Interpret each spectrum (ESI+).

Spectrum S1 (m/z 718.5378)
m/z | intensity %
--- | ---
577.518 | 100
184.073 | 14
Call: Mass differences fit C2H8NO4P to 577.518. Ion formula probably C39H77NO8P+. Class: Glycerophospholipids. Retention 402 s.

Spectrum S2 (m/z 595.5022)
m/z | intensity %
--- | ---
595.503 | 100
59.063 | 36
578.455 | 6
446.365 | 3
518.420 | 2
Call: Ion formula probably C35H67N2O5+. Another ion of the same compound would help confirm this. Retention 378 s.

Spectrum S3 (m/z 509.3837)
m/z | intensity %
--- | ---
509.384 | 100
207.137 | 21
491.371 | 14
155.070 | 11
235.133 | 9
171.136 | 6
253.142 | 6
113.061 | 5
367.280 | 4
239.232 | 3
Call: Fragment formulas: 491.371 C30H51O5+, 235.133 C14H19O3+, 207.137 C13H19O2+, 155.070 C8H11O3+. Likely formula C30H52O6 ([M+H]+, ion C30H53O6+). Retention 385 s.

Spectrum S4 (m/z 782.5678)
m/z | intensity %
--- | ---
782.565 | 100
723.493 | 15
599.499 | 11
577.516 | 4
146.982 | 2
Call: Mass differences fit C3H9N to 723.493. Assigned ions: 723.493 C39H73NaO8P+, 146.982 C2H5NaO4P+. Likely the lipid PC 34:1 (C42H82NO8P, [M+Na]+). Retention 392 s.

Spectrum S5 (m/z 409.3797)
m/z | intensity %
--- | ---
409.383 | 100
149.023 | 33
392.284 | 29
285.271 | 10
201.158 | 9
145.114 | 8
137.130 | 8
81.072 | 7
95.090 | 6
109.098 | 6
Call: Ion formula probably C30H49+. This spectrum alone may not be enough to confirm it. Retention 398 s.

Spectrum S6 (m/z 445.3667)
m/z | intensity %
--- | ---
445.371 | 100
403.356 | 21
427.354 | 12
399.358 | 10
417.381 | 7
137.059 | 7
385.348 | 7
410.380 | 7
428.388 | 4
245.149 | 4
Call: Mass differences fit C2H2O to 403.356, C2H4O2 to 385.348. Fragments: 427.354 C29H47O2+, 403.356 C27H47O2+, 385.348 C27H45O+, 137.059 C8H9O2+. Ion formula probably C29H49O3+. Retention 381 s.

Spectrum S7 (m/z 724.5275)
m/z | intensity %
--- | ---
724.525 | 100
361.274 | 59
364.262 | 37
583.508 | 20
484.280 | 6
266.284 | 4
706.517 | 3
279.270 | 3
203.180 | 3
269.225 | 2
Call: Mass differences fit C2H8NO4P to 583.508. Main product ions: 706.517 C41H73NO6P+, 583.508 C39H67O3+, 484.280 C25H43NO6P+, 361.274 C23H37O3+, 279.270 C19H35O+, 266.284 C18H36N+. A weak lead: PE O-36:5, C41H74NO7P, [M+H]+. Retention 392 s.

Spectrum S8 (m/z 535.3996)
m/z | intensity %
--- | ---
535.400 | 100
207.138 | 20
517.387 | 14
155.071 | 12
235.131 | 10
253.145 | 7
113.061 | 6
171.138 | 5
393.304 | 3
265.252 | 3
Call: Peaks explained: 517.387 C32H53O5+, 265.252 C18H33O+, 253.145 C14H21O4+, 207.138 C13H19O2+, 171.138 C10H19O2+, 155.071 C8H11O3+. Likely formula C32H54O6 ([M+H]+, ion C32H55O6+). Retention 388 s.

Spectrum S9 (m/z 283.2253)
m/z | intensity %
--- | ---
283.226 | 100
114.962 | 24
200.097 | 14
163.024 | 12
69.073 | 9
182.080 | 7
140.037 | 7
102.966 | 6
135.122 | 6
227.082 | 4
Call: Ion formula probably C17H31O3+. This spectrum alone may not be enough to confirm it. Retention 408 s.

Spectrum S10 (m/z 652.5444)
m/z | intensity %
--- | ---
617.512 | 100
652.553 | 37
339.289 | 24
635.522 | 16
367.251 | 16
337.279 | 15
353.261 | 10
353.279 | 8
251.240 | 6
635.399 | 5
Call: Mass differences fit NH3 to 635.522, H2O + NH3 to 617.512. Formula: undetermined. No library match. Retention 370 s.

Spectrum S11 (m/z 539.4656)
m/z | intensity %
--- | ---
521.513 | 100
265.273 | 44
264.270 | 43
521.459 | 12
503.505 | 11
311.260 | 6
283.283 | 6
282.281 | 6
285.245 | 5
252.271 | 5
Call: Mass differences fit H2O to 521.459. Fragments: 521.459 C33H61O4+, 311.260 C19H35O3+. Ion formula probably C33H63O5+. Some main peaks are unassigned, so the spectrum may be mixed. Retention 403 s.

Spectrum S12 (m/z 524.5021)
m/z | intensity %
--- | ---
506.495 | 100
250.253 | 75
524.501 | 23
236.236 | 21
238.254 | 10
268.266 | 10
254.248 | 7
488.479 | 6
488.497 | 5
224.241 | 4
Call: Mass differences fit H2O to 506.495. Main product ions: 506.495 C33H64NO2+, 250.253 C17H32N+, 238.254 C16H32N+, 236.236 C16H30N+. A weak lead: Cer 33:1;O2, C33H65NO3, [M+H]+. Retention 386 s.

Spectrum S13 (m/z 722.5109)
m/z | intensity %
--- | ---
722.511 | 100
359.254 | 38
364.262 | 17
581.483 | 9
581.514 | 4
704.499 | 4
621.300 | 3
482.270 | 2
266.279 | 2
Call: Mass differences fit H2O to 704.499. Fragments: 704.499 C41H71NO6P+, 482.270 C25H41NO6P+. The ion is C41H73NO7P+. Retention 371 s.

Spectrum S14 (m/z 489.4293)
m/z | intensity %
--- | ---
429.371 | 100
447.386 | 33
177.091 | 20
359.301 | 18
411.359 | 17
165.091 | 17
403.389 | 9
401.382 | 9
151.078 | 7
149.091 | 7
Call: Mass differences fit C3H6 to 447.386. Formula candidates: C32H57O3+ (score 0.82, explains 57%). The first would be C32H56O3 as [M+H]+. If C32H57O3+: main product ions: 447.386 C29H51O3+, 429.371 C29H49O2+, 411.359 C29H47O+, 177.091 C11H13O2+, 165.091 C10H13O2+. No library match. Retention 381 s.

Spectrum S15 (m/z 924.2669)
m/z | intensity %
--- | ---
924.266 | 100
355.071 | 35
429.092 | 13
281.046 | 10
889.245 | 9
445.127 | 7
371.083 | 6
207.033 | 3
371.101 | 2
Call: Likely siloxane background ion. Retention 400 s.

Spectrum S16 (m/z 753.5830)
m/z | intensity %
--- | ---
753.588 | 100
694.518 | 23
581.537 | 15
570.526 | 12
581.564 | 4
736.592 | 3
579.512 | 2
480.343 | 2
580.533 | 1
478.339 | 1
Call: Fragments: 694.518 C38H74NNaO6P+, 480.343 C24H51NO6P+. A weak lead: SM 36:1;O2, C41H83N2O6P, [M+Na]+. Retention 383 s.

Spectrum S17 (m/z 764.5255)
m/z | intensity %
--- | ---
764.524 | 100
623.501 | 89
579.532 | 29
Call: The ion is C43H75NO8P+. Retention 369 s.

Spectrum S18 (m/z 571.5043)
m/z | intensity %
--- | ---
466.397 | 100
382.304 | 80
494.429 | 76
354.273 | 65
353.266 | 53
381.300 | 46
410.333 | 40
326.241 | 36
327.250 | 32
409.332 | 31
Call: The ion is C33H67N2O5+. Another ion of the same compound would help confirm this. Retention 399 s.

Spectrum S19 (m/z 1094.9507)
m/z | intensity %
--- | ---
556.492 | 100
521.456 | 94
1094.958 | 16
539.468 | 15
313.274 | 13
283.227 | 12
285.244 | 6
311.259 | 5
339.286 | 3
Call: The ion is C66H128NO10+. Another ion of the same compound would help confirm this. Some main peaks are unassigned, so the spectrum may be mixed. Retention 407 s.

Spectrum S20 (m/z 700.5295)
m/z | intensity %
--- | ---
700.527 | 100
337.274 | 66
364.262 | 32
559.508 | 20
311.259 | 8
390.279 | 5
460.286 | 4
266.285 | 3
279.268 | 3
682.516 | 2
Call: Peaks explained: 559.508 C37H67O3+, 337.274 C21H37O3+, 311.259 C19H35O3+. A weak lead: PE O-34:3, C39H74NO7P, [M+H]+. Retention 391 s.

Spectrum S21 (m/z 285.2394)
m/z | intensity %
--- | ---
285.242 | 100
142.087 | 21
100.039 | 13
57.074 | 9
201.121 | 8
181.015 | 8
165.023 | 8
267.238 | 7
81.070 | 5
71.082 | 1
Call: Ion formula probably C17H33O3+. Possibly formed in the source. Retention 398 s.

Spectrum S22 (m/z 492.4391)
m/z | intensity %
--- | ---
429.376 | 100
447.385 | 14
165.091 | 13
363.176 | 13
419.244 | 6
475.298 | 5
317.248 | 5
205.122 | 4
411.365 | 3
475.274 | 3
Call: Mass differences fit C2H7N to 447.385. Formula candidates: C31H58NO3+ (score 0.75, explains 43%). If C31H58NO3+: fragment formulas: 447.385 C29H51O3+, 429.376 C29H49O2+, 205.122 C13H17O2+, 165.091 C10H13O2+. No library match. Retention 372 s.

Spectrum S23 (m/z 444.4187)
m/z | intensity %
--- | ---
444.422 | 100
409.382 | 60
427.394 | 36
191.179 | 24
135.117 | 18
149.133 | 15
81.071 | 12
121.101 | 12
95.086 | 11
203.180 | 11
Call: Mass differences fit NH3 to 427.394, H2O + NH3 to 409.382. Fragments: 427.394 C30H51O+, 409.382 C30H49+, 191.179 C14H23+, 135.117 C10H15+. Likely formula C30H50O ([M+NH4]+, ion C30H54NO+). Class: Prenol lipids. Retention 396 s.

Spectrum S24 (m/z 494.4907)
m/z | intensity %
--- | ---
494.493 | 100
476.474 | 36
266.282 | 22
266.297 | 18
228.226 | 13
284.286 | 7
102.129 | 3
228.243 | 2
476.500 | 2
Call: Assigned ions: 266.282 C18H36N+, 102.129 C6H16N+. Ion formula probably C32H64NO2+. Retention 375 s.

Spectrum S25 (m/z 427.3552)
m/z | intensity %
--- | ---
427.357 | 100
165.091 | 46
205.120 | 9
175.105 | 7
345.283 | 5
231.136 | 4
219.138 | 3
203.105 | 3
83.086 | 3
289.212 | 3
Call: Likely formula C29H46O2 ([M+H]+, ion C29H47O2+). A better scan would help confirm this. Retention 378 s.
Ranked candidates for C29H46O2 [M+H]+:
CC(C)=CCCC(C)=CCCC(C)CCCC1(C)CCc2c(C)c(O)c(C)c(C)c2O1, p=0.27
Cc1c(C)c2c(c(C)c1O)CCC(C)(CCCC(C)CC=CC(C)C=CCC(C)C)O2, p=0.13
C=CC(C(C)CCC=C(C)CCCC(C)C)C1(C)CCc2c(C)c(O)c(C)c(C)c2O1, p=0.05
something else, p=0.55

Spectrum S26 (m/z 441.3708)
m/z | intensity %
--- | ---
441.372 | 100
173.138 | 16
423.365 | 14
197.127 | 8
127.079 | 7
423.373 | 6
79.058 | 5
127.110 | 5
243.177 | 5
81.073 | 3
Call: Ion formula probably C30H49O2+. Retention 380 s.

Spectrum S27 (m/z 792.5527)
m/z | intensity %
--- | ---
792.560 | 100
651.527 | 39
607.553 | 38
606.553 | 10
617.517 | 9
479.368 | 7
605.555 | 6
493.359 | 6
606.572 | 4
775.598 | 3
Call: Ion formula probably C45H79NO8P+. Retention 407 s.

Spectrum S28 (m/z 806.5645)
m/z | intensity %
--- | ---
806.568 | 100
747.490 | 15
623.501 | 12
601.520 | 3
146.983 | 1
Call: Mass differences fit C3H9N to 747.490. Likely formula C44H82NO8P ([M+Na]+, ion C44H82NNaO8P+). Class: Glycerophospholipids. Retention 374 s.

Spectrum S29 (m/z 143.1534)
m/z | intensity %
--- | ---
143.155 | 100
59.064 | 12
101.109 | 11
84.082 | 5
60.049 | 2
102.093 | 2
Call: Ion formula probably C8H19N2+. Another ion of the same compound would help confirm this. Retention 380 s.

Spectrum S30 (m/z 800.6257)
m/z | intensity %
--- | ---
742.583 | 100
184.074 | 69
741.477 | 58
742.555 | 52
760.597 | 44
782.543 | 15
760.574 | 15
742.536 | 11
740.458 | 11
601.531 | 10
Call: A weak lead: SM 39:4;O3, C44H83N2O7P, [M+NH4]+. A better scan would help confirm this. Retention 387 s.

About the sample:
Species: Homo sapiens
Sample: material: white adipose tissue; method: positive ion mode; treatment: vehicle control (untreated)
Study: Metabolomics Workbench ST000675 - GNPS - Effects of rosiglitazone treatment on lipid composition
